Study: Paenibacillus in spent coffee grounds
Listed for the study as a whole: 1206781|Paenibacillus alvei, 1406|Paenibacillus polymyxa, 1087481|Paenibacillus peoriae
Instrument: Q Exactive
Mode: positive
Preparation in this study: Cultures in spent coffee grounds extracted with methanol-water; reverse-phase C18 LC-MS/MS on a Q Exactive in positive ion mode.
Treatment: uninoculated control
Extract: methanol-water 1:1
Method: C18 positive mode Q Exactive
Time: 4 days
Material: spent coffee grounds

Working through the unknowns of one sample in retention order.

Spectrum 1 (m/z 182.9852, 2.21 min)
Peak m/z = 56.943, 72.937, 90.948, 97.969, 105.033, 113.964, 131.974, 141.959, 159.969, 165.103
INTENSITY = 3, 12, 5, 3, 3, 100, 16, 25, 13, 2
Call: Reads as inorganic or metal-containing ion. (p = 0.80)

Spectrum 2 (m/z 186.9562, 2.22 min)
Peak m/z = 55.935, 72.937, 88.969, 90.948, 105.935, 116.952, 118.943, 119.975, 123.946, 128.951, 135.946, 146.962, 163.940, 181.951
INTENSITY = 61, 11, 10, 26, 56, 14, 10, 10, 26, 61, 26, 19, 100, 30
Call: Reads as inorganic or metal-containing ion. (p = 0.80)

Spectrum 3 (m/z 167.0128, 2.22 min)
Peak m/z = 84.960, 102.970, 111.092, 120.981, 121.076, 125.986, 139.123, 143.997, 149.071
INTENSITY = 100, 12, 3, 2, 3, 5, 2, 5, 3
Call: Reads as inorganic or metal-containing ion. (p = 0.80)

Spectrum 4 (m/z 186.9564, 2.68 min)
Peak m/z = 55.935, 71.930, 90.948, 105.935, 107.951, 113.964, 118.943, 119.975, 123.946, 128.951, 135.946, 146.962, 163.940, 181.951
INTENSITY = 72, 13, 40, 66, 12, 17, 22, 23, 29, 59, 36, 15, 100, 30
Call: Reads as inorganic or metal-containing ion. (p = 0.80)

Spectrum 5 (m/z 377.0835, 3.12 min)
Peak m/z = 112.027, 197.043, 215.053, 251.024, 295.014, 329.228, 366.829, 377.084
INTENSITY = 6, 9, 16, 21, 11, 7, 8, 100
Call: The ion is C16H18NaO9+. This scan alone may not settle the call.

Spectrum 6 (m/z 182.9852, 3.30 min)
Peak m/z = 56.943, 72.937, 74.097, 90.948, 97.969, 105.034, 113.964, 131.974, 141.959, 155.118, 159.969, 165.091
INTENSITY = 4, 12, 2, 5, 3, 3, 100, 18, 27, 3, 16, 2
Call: Reads as inorganic or metal-containing ion. (p = 0.80)

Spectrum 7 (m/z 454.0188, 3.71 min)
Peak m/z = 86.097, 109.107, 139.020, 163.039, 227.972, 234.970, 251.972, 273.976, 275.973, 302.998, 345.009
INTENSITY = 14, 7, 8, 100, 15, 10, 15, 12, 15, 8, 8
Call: By mass alone: 86.097 C5H12N+. Formula candidates: C16H12N3O11S+ (score 0.49, explains 87%). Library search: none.

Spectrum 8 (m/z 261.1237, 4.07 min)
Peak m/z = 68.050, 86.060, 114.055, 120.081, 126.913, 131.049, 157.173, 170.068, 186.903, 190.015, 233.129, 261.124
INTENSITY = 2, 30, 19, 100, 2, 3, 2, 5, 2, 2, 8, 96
ann = -, C4H8NO+, C5H8NO2+, C8H10N+ phenylalanine immonium, -, -, -, -, -, -, C13H17N2O2+, C14H17N2O3+ precursor
Call: [M+H]+ of C14H16N2O3, probably cyclo(Phe-4-Hyp), O=C1C(Cc2ccccc2)N=C(O)C2CC(O)CN12. Likely class: Carboxylic acids and derivatives. (p = 0.73).
Candidates for C14H16N2O3 [M+H]+, with the chance of each: cyclo(Phe-4-Hyp), O=C1C(Cc2ccccc2)N=C(O)C2CC(O)CN12 (0.73); cyclo(-L-Phe-D-6-Hyp), O=C1C(Cc2ccccc2)N=C(O)C2(O)CCCN12 (0.10); none of these (0.17)

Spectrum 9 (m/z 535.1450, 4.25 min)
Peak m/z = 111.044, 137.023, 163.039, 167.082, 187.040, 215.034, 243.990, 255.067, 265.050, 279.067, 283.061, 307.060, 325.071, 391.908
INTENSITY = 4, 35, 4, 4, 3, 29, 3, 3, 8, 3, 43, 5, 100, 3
ann = -, C7H5O3+, -, -, -, C12H7O4+, -, -, C16H9O4+, -, C16H11O5+, C18H11O5+, C18H13O6+, -
Call: Ion formula probably C25H27O13+. This scan alone may not settle the call. (p = 0.72)

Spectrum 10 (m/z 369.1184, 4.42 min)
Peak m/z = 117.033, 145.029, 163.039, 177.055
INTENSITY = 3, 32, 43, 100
ann = -, C9H5O2+, C9H7O3+, C10H9O3+
Call: [M+H]+ of C17H20O9; best candidate, uncertain: 3-O-Feruloylquinic acid, COc1cc(C=CC(=O)OC2CC(O)(C(=O)O)CC(O)C2O)ccc1O. Likely class: Organooxygen compounds. (p = 0.69).
Candidates for C17H20O9 [M+H]+, with the chance of each: 3-O-Feruloylquinic acid, COc1cc(C=CC(=O)OC2CC(O)(C(=O)O)CC(O)C2O)ccc1O (0.69); COc1ccc(C=CC(=O)OC2CC(O)(C(=O)O)CC(O)C2O)cc1O (0.08); 4-Feruloylquinic acid, COc1cc(C=CC(=O)OC2C(O)CC(O)(C(=O)O)CC2O)ccc1O (0.04); none of these (0.19)

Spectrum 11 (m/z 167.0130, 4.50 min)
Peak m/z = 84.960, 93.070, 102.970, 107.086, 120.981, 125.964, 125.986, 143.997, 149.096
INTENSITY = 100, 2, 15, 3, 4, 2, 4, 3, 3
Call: Reads as inorganic or metal-containing ion. (p = 0.80)

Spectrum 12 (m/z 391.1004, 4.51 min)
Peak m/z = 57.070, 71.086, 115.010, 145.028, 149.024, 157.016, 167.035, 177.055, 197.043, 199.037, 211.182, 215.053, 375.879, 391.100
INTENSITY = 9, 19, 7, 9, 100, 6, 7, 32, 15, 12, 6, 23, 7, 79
ann = C4H9+, C5H11+, -, C9H5O2+, C8H5O3+, -, -, C10H9O3+, C7H10NaO5+, C10H8NaO3+, -, C7H12NaO6+, -, C17H20NaO9+ precursor
Call: [M+Na]+ of C17H20O9; best candidate, uncertain: 3-O-Feruloylquinic acid, COc1cc(C=CC(=O)OC2CC(O)(C(=O)O)CC(O)C2O)ccc1O. Likely class: Organooxygen compounds. (p = 0.70).
Candidates for C17H20O9 [M+Na]+, with the chance of each: 3-O-Feruloylquinic acid, COc1cc(C=CC(=O)OC2CC(O)(C(=O)O)CC(O)C2O)ccc1O (0.70); 4-Feruloylquinic acid, COc1cc(C=CC(=O)OC2C(O)CC(O)(C(=O)O)CC2O)ccc1O (0.12); COc1ccc(C=CC(=O)OC2C(O)CC(O)(C(=O)O)CC2O)cc1O (0.03); none of these (0.15)

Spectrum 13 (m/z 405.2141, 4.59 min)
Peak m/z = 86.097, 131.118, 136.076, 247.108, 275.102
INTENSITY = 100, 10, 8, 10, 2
ann = C5H12N+, C6H15N2O+, C8H10NO+, C13H15N2O3+, -
Call: C20H29N4O5+; most likely C20H28N4O5 as [M+H]+. No structure assigned. (p = 0.78)

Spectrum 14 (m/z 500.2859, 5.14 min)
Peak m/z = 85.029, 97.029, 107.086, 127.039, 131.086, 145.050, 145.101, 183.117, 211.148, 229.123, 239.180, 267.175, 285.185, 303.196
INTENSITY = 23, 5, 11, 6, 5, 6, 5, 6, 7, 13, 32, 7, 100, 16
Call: C25H42NO9+; most likely C25H38O9 as [M+NH4]+. No structure assigned. Much of the strong signal is not assigned to this ion.

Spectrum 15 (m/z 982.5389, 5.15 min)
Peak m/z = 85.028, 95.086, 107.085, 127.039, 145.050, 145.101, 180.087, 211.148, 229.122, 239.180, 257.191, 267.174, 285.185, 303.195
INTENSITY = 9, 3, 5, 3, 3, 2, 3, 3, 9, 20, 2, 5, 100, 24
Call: By mass alone: 107.085 C8H11+, 85.028 C4H5O2+. No formula scored well. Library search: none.

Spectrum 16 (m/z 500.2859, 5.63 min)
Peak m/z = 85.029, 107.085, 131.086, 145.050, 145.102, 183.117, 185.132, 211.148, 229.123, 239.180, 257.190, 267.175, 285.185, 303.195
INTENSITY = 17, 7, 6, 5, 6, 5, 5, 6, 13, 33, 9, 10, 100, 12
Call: C25H42NO9+; most likely C25H38O9 as [M+NH4]+. No structure assigned. Much of the strong signal is not assigned to this ion.

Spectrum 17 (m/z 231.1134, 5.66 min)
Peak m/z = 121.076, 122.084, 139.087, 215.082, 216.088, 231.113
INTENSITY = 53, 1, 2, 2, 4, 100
ann = C7H9N2+, -, -, -, -, C13H15N2O2+ precursor
Call: C13H15N2O2+; most likely C13H14N2O2 as [M+H]+. No structure assigned. (p = 0.87)

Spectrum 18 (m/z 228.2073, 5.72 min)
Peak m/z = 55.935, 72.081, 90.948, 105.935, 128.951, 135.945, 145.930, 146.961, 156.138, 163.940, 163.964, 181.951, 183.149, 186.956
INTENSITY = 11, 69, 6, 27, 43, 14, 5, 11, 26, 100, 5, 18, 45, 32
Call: Ion formula probably C12H26N3O+. The call may need more than this one scan. Much of the strong signal is not assigned to this ion.

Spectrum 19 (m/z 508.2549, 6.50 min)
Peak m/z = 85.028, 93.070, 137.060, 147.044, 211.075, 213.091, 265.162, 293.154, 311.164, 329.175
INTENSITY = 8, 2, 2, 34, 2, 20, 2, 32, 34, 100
ann = C4H5O2+, -, -, C9H7O2+, -, C14H13O2+, -, -, C20H23O3+, C20H25O4+
Call: C26H38NO9+; most likely C26H34O9 as [M+NH4]+. No structure assigned. (p = 0.76)

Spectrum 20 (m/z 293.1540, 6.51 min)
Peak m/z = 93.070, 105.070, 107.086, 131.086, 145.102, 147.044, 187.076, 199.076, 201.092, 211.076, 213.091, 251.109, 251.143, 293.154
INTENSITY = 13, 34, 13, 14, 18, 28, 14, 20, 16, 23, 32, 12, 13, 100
ann = C7H9+, C8H9+, C8H11+, C10H11+, C11H13+, C9H7O2+, C12H11O2+, C13H11O2+, C13H13O2+, C14H11O2+, C14H13O2+, -, C18H19O+, C20H21O2+ precursor
Call: Ion formula probably C20H21O2+. (p = 0.89)

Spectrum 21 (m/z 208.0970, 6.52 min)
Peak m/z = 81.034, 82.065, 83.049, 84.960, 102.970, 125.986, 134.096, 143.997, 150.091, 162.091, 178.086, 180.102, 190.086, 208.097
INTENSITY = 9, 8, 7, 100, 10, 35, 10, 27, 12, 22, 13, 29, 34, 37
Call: The ion is C11H14NO3+. Much of the strong signal is not assigned to this ion.

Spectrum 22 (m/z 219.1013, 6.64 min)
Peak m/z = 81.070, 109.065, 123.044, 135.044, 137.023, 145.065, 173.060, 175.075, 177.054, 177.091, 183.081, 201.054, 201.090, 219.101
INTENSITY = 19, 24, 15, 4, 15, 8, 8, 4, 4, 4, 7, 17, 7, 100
ann = C6H9+, C7H9O+, C7H7O2+, C8H7O2+, C7H5O3+, C10H9O+, C11H9O2+, C11H11O2+, C10H9O3+, C11H13O2+, C13H11O+, -, -, C13H15O3+ precursor
Call: Ion formula probably C13H15O3+. (p = 0.69)

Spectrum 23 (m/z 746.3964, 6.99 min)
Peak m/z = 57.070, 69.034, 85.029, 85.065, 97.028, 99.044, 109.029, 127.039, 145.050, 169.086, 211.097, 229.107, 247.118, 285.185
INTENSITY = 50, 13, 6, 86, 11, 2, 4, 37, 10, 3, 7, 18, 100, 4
ann = C4H9+, C4H5O+, C4H5O2+, C5H9O+, C5H5O2+, -, -, C6H7O3+, C6H9O4+, -, C11H15O4+, C11H17O5+, C11H19O6+, C19H25O2+
Call: Tentatively C=C1C2CCC3C4(C)CC(OC5OC(CO)C(OC6OC(CO)C(O)C(O)C6O)C(O)C5OC(=O)CC(C)C)CC(C(=O)O)C4CCC3(C2)C1O or a related isomer (C36H56O15, [M+NH4]+). Likely class: Prenol lipids. (p = 0.52).
Candidates for C36H56O15 [M+NH4]+, with the chance of each: C=C1C2CCC3C4(C)CC(OC5OC(CO)C(O)C(OC6OC(CO)C(O)C(O)C6O)C5OC(=O)CC(C)C)CC(C(=O)O)C4CCC3(C2)C1O (0.17); C=C1C2CCC3C4(C)CC(OC5OC(CO)C(OC6OC(CO)C(O)C(O)C6O)C(O)C5OC(=O)CC(C)C)CC(C(=O)O)C4CCC3(C2)C1O (0.10); none of these (0.73)

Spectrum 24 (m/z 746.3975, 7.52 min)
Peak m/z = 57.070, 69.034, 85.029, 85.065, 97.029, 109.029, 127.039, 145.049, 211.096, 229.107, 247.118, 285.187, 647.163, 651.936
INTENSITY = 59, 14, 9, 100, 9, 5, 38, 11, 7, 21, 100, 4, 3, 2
ann = C4H9+, C4H5O+, C4H5O2+, C5H9O+, C5H5O2+, C6H5O2+, C6H7O3+, C6H9O4+, C11H15O4+, C11H17O5+, C11H19O6+, -, -, -
Call: Tentatively C=C1C2CCC3C4(C)CC(OC5OC(CO)C(OC6OC(CO)C(O)C(O)C6O)C(O)C5OC(=O)CC(C)C)CC(C(=O)O)C4CCC3(C2)C1O or a related isomer (C36H56O15, [M+NH4]+). Likely class: Prenol lipids. (p = 0.52).
Candidates for C36H56O15 [M+NH4]+, with the chance of each: C=C1C2CCC3C4(C)CC(OC5OC(CO)C(O)C(OC6OC(CO)C(O)C(O)C6O)C5OC(=O)CC(C)C)CC(C(=O)O)C4CCC3(C2)C1O (0.17); C=C1C2CCC3C4(C)CC(OC5OC(CO)C(OC6OC(CO)C(O)C(O)C6O)C(O)C5OC(=O)CC(C)C)CC(C(=O)O)C4CCC3(C2)C1O (0.10); none of these (0.73)

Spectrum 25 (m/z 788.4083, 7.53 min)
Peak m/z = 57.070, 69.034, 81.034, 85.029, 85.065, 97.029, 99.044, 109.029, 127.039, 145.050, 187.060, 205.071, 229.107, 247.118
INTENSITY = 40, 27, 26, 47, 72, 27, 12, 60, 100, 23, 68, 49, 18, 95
ann = C4H9+, C4H5O+, C5H5O+, C4H5O2+, C5H9O+, C5H5O2+, C5H7O2+, C6H5O2+, C6H7O3+, C6H9O4+, C8H11O5+, C8H13O6+, C11H17O5+, C11H19O6+
Call: Ion formula probably C38H62NO16+. Likely class: Prenol lipids. (p = 0.72)

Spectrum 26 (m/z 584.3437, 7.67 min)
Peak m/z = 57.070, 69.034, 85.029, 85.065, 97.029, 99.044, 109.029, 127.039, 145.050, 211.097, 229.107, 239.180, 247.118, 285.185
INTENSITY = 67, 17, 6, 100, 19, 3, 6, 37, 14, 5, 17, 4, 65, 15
ann = C4H9+, C4H5O+, C4H5O2+, C5H9O+, C5H5O2+, -, C6H5O2+, C6H7O3+, C6H9O4+, C11H15O4+, C11H17O5+, C18H23+, C11H19O6+, C19H25O2+
Call: Tentatively C=C1C2CCC3C4(C)CC(OC5OC(COC(=O)CC(C)C)C(O)C(O)C5O)CC(C(=O)O)C4CCC3(C2)C1O or a related isomer (C30H46O10, [M+NH4]+). Likely class: Prenol lipids. (p = 0.51).
Candidates for C30H46O10 [M+NH4]+, with the chance of each: C=C1C2CCC3C4(C)CC(OC5OC(COC(=O)CC(C)C)C(O)C(O)C5O)CC(C(=O)O)C4CCC3(C2)C1O (0.31); C=C1C2CCC3C4(C)CC(OC5OC(CO)C(O)C(O)C5OC(=O)CC(C)C)CC(C(=O)O)C4CCC3(C2)C1O (0.30); none of these (0.39)

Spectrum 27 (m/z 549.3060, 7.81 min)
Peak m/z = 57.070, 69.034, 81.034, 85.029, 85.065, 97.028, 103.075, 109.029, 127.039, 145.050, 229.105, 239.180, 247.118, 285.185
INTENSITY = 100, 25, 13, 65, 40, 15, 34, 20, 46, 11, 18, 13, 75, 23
ann = C4H9+, C4H5O+, C5H5O+, C4H5O2+, C5H9O+, C5H5O2+, C5H11O2+, C6H5O2+, C6H7O3+, C6H9O4+, -, C18H23+, C11H19O6+, C19H25O2+
Call: C30H45O9+; most likely C30H44O9 as [M+H]+. No structure assigned. (p = 0.82)

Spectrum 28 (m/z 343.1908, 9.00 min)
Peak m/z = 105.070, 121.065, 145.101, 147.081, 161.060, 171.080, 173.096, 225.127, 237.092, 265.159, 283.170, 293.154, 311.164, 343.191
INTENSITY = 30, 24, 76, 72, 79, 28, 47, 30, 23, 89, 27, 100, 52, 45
ann = C8H9+, C8H9O+, C11H13+, C10H11O+, C10H9O2+, C12H11O+, C12H13O+, C16H17O+, -, C19H21O+, C19H23O2+, C20H21O2+, C20H23O3+, C21H27O4+ precursor
Call: Ion formula probably C21H27O4+. (p = 0.88)

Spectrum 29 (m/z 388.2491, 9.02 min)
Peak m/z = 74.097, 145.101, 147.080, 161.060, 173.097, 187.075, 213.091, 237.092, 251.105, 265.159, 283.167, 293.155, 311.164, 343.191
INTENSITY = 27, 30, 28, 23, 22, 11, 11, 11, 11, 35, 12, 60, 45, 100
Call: Precursor loses C2H7N to 343.191. Formula candidates: C23H34NO4+ (score 0.57, explains 76%). Assuming C23H34NO4+: fragments: 343.191 C21H27O4+, 311.164 C20H23O3+, 293.155 C20H21O2+, 213.091 C14H13O2+, 187.075 C12H11O2+, 173.097 C12H13O+, 161.060 C10H9O2+, 147.080 C10H11O+, 145.101 C11H13+, 74.097 C4H12N+. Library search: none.
